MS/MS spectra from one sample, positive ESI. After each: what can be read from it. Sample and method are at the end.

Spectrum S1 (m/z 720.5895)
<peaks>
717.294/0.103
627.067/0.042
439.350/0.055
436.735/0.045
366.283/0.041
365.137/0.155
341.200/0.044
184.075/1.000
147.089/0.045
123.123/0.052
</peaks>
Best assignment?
Likely the lipid PC O-32:0 (C40H82NO7P, [M+H]+). Estimated probability 0.74. Eluted at 7.0 min.

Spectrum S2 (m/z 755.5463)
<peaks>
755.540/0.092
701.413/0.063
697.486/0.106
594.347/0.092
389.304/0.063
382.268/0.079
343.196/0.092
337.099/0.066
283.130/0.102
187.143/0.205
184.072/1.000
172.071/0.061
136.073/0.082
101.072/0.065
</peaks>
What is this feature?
Fragments with one fitting formula: 172.071 C6H10N3O3+, 101.072 C4H9N2O+. No confident formula. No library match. Eluted at 6.7 min.

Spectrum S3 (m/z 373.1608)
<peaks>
354.867/0.053
252.155/0.061
241.953/0.064
238.140/0.068
234.982/0.053
232.872/0.114
216.060/0.057
210.996/0.085
209.070/0.085
149.106/0.076
149.060/1.000 C9H9O2+
105.034/0.588 C7H5O+
</peaks>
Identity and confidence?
Tentative composition C19H26NaO6+. Estimated probability 0.55. Eluted at 6.3 min.

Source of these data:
Sample origin: Homo sapiens
MS platform: maXis
Study design: Longitudinal sputum samples from six adults with cystic fibrosis were collected over about a year through stable periods, exacerbations and antibiotic treatment. The study examines how the microbiome and metabolome change over time and across disease states.
This injection: clinical group: cystic fibrosis; extract: ethyl acetate and methanol; method: Bruker maXis Impact II, C18 reversed-phase LC-MS/MS; material: sputum
Data set: Longitudinal CF Sputum Samples
Tags: Cystic Fibrosis
